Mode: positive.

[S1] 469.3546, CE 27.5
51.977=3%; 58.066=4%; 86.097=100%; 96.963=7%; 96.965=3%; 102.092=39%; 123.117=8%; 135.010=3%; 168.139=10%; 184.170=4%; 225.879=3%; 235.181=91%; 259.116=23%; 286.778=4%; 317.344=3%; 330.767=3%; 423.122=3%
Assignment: Tentative composition C28H45N4O2+. Class: Benzene and substituted derivatives. RT = 0.8 min.
Assigned peaks: 58.066 = C3H8N+; 86.097 = C5H12N+; 102.092 = C5H12NO+; 123.117 = C9H15+; 168.139 = C10H18NO+; 184.170 = C11H22NO+; 235.181 = C14H23N2O+

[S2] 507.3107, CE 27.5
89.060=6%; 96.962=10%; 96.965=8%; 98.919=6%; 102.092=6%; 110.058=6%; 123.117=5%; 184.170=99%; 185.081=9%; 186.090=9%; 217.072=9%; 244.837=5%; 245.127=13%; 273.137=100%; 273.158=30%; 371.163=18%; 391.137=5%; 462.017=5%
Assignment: Tentative composition C28H44KN4O2+. This ion alone may not settle the call. RT = 0.8 min.
Assigned peaks: 102.092 = C5H12NO+; 123.117 = C9H15+; 184.170 = C11H22NO+; 185.081 = C5H14KN4O+; 186.090 = C7H17KNO2+; 273.137 = C14H22KN2O+

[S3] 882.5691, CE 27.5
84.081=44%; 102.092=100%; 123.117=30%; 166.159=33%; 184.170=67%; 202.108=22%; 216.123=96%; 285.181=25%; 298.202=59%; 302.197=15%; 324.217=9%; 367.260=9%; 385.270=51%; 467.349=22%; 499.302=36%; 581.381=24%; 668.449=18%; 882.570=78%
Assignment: Low-mass fragments fit 166.159 C11H20N+, 123.117 C9H15+, 102.092 C5H12NO+, 84.081 C5H10N+. Possible markers: 84.081 (lysine or pipecolate immonium). RT = 0.9 min

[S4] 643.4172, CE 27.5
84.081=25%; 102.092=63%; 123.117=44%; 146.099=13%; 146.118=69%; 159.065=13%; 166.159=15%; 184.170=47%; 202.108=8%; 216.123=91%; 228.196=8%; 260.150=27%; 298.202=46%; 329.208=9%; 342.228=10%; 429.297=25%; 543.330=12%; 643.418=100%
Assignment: Tentative composition C33H59N2O10+. RT = 0.8 min.
Assigned peaks: 84.081 = C5H10N+; 102.092 = C5H12NO+; 123.117 = C9H15+; 146.118 = C7H16NO2+; 159.065 = C7H11O4+; 166.159 = C11H20N+; 184.170 = C11H22NO+; 202.108 = C9H16NO4+; 216.123 = C10H18NO4+; 228.196 = C13H26NO2+; 260.150 = C12H22NO5+; 298.202 = C16H28NO4+; 329.208 = C16H29N2O5+; 342.228 = C18H32NO5+; 429.297 = C22H41N2O6+; 543.330 = C27H47N2O9+; 643.418 = C33H59N2O10+ (precursor)

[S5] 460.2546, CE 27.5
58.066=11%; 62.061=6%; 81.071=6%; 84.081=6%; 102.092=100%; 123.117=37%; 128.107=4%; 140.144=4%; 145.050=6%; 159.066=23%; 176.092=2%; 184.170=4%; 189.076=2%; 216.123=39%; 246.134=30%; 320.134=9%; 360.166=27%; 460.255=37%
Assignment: Ranked ion formulas (unconfirmed): C22H38NO9+, score 0.84. Under C22H38NO9+: assigned ions: 360.166 C16H26NO8+, 320.134 C13H22NO8+, 246.134 C11H20NO5+, 216.123 C10H18NO4+, 159.066 C7H11O4+, 145.050 C6H9O4+, 123.117 C9H15+, 81.071 C6H9+. RT = 0.8 min

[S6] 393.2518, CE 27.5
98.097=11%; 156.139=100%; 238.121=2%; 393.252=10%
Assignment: Low-mass fragments fit 156.139 C9H18NO+, 98.097 C6H12N+. Ranked ion formulas (unconfirmed): C18H38N2O5P+, score 0.25. RT = 0.9 min

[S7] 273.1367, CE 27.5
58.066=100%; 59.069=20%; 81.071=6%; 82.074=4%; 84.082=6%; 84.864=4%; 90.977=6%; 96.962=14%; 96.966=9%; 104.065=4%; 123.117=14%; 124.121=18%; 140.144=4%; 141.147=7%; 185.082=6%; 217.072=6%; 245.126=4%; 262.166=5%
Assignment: Low-mass fragments fit 123.117 C9H15+, 84.082 C5H10N+, 81.071 C6H9+. RT = 0.8 min

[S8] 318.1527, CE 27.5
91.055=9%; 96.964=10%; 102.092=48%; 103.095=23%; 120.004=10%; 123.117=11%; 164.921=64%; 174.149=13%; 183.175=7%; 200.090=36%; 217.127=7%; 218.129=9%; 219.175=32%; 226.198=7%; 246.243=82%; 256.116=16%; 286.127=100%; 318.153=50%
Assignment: Losses from the precursor: CH4O to 286.127. Low-mass fragments fit 174.149 C9H20NO2+, 123.117 C9H15+, 102.092 C5H12NO+, 91.055 C7H7+. RT = 0.9 min

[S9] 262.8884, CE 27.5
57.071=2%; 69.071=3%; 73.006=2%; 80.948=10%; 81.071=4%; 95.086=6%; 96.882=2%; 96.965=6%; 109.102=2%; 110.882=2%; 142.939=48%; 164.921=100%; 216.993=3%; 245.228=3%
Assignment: Reads as inorganic or metal-containing ion. The spectrum may be mixed. RT = 0.5 min

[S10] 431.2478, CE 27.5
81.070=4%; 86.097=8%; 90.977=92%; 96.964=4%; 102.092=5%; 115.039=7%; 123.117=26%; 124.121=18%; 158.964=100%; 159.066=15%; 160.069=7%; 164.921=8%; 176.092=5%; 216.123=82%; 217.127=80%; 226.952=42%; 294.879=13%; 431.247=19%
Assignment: Ion formula C21H36NO8+; adduct and structure open. What was isolated is the M+1 isotope of that ion. The spectrum may be mixed. RT = 0.9 min

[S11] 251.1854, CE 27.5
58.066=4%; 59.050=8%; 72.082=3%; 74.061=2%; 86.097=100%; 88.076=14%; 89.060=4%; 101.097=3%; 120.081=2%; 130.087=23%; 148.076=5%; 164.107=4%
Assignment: Low-mass fragments fit 88.076 C4H10NO+, 86.097 C5H12N+. Possible markers: 86.097 (leucine or isoleucine immonium). The spectrum may be mixed. RT = 1.0 min

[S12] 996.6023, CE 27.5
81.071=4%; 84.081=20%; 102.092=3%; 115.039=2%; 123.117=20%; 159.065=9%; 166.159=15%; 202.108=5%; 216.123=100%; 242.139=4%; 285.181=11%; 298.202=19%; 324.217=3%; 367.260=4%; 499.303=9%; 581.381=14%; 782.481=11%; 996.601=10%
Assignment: Low-mass fragments fit 166.159 C11H20N+, 123.117 C9H15+, 84.081 C5H10N+. Possible markers: 84.081 (lysine or pipecolate immonium). RT = 0.9 min

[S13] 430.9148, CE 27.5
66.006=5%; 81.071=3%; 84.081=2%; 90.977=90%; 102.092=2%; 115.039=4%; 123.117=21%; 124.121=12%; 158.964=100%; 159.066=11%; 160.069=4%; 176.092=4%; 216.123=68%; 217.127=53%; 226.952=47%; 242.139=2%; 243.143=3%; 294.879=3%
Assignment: Reads as multiply charged ion. This ion alone may not settle the call. RT = 0.9 min

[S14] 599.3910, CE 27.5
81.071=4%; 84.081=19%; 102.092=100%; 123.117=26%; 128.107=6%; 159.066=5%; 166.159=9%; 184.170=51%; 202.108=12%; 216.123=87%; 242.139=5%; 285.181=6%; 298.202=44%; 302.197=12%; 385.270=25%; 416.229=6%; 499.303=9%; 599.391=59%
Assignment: Ranked ion formulas (unconfirmed): C31H55N2O9+, score 0.74. Under C31H55N2O9+: peaks explained: 499.303 C25H43N2O8+, 416.229 C20H34NO8+, 385.270 C20H37N2O5+, 302.197 C15H28NO5+, 298.202 C16H28NO4+, 285.181 C14H25N2O4+, 242.139 C12H20NO4+, 216.123 C10H18NO4+, 202.108 C9H16NO4+, 184.170 C11H22NO+, 166.159 C11H20N+, 159.066 C7H11O4+, 128.107 C7H14NO+, 123.117 C9H15+, 102.092 C5H12NO+, 84.081 C5H10N+. RT = 0.8 min

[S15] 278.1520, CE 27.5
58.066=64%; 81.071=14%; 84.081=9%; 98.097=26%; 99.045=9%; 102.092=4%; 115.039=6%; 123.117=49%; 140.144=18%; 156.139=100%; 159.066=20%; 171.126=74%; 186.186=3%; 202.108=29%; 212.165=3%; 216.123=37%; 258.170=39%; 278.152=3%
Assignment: Low-mass fragments fit 156.139 C9H18NO+, 140.144 C9H18N+, 123.117 C9H15+, 115.039 C5H7O3+, 99.045 C5H7O2+, 98.097 C6H12N+, 84.081 C5H10N+, 81.071 C6H9+. The spectrum may be mixed. RT = 0.9 min

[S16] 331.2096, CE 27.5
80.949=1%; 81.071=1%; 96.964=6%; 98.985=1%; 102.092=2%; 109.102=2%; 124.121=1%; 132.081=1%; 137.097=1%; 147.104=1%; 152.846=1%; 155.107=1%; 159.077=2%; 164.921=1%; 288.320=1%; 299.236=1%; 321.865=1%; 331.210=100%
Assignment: Ion formula C15H32NaO6+; adduct and structure open. This ion alone may not settle the call. RT = 0.9 min

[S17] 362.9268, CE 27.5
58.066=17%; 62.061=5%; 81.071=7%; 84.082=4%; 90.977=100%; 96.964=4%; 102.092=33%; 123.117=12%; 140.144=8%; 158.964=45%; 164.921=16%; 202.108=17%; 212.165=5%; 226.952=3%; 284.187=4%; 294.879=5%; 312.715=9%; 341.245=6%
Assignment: Low-mass fragments fit 140.144 C9H18N+, 123.117 C9H15+, 102.092 C5H12NO+, 81.071 C6H9+. RT = 0.9 min

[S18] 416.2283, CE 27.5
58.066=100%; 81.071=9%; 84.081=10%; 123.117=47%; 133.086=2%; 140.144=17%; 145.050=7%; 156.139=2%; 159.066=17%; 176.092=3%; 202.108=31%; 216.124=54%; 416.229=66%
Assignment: Ion C20H34NO8+, likely [M+H]+ of C20H33NO8; structure open. A better scan would help confirm this. RT = 0.8 min.
Assigned peaks: 58.066 = C3H8N+; 81.071 = C6H9+; 84.081 = C5H10N+; 123.117 = C9H15+; 140.144 = C9H18N+; 145.050 = C6H9O4+; 159.066 = C7H11O4+; 202.108 = C9H16NO4+; 216.124 = C10H18NO4+; 416.229 = C20H34NO8+ (precursor)

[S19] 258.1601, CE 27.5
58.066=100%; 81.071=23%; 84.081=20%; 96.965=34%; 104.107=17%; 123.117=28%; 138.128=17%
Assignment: Low-mass fragments fit 123.117 C9H15+, 104.107 C5H14NO+, 84.081 C5H10N+, 81.071 C6H9+. Possible markers: 104.107 (choline), 84.081 (lysine or pipecolate immonium). The spectrum may be mixed. RT = 0.8 min

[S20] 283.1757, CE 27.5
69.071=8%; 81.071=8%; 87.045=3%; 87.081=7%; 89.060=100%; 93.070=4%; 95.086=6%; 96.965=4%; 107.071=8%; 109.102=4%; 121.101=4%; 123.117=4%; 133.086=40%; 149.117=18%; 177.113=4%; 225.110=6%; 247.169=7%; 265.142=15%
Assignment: [M+H]+ of C12H26O7, probably Hexaethylene glycol, OCCOCCOCCOCCOCCOCCO. RT = 0.9 min.
Structure candidates for C12H26O7 [M+H]+, most likely first: 0.82 Hexaethylene glycol, OCCOCCOCCOCCOCCOCCO; 0.18 other
Assigned peaks: 69.071 = C5H9+; 81.071 = C6H9+; 87.081 = C5H11O+; 89.060 = C4H9O2+ (piece *CCOCCO); 95.086 = C7H11+; 107.071 = C4H11O3+ (piece *OCCOCCO); 109.102 = C8H13+; 121.101 = C9H13+; 133.086 = C6H13O3+ (piece *CCOCCOCCO); 149.117 = C7H17O3+; 177.113 = C8H17O4+ (piece *CCOCCOCCOCCO)

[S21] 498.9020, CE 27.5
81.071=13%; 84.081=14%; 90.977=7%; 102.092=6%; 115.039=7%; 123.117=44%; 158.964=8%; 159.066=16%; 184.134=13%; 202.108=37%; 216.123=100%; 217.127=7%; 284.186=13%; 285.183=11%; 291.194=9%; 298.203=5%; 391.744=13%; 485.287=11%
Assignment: Low-mass fragments fit 159.066 C7H11O4+, 123.117 C9H15+, 115.039 C5H7O3+, 102.092 C5H12NO+, 84.081 C5H10N+, 81.071 C6H9+. The spectrum may be mixed. RT = 0.9 min

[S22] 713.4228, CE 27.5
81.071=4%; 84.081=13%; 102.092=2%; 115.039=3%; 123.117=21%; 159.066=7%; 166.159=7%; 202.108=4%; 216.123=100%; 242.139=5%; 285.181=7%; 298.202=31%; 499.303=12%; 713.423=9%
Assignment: Tentative composition C36H61N2O12+. RT = 0.8 min.
Assigned peaks: 84.081 = C5H10N+; 123.117 = C9H15+; 159.066 = C7H11O4+; 166.159 = C11H20N+; 202.108 = C9H16NO4+; 216.123 = C10H18NO4+; 242.139 = C12H20NO4+; 285.181 = C14H25N2O4+; 298.202 = C16H28NO4+; 499.303 = C25H43N2O8+; 713.423 = C36H61N2O12+ (precursor)

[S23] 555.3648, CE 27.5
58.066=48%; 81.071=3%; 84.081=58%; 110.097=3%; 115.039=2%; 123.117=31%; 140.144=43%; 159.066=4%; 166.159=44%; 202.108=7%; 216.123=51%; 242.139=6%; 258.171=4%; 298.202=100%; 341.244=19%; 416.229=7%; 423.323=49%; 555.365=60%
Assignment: Ion C29H51N2O8+, likely [M+H]+ of C29H50N2O8; structure open. RT = 0.8 min.
Assigned peaks: 58.066 = C3H8N+; 84.081 = C5H10N+; 123.117 = C9H15+; 140.144 = C9H18N+; 159.066 = C7H11O4+; 166.159 = C11H20N+; 202.108 = C9H16NO4+; 216.123 = C10H18NO4+; 242.139 = C12H20NO4+; 258.171 = C13H24NO4+; 298.202 = C16H28NO4+; 341.244 = C18H33N2O4+; 416.229 = C20H34NO8+; 423.323 = C24H43N2O4+; 555.365 = C29H51N2O8+ (precursor)

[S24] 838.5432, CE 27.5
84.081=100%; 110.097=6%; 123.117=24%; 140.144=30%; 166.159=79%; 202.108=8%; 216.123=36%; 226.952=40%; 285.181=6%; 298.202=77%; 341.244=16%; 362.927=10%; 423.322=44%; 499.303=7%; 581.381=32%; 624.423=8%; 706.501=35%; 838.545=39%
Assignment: Losses from the precursor: C5H8O4 to 706.501. Low-mass fragments fit 166.159 C11H20N+, 140.144 C9H18N+, 123.117 C9H15+, 110.097 C7H12N+, 84.081 C5H10N+. Possible markers: 84.081 (lysine or pipecolate immonium). RT = 0.9 min

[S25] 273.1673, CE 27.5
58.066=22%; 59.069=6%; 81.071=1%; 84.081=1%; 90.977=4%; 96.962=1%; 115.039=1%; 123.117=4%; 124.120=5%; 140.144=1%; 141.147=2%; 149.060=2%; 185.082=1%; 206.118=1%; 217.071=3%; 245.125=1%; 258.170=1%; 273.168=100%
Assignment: Ion formula C12H26NaO5+; adduct and structure open. This ion alone may not settle the call. The spectrum may be mixed. RT = 0.9 min

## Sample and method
Source: Homo sapiens
Acquired on: Thermo Q Exactive Orbitrap
Sample metadata: extract: acetonitrile phase (polar lipids); clinical group: healthy; material: adipose tissue; sample source: Abdominal WAT; extraction phase: ACN; chromatography: Reversed phase; Thermo Accucore C18 (150 x 2.1mm,2.6um)
Data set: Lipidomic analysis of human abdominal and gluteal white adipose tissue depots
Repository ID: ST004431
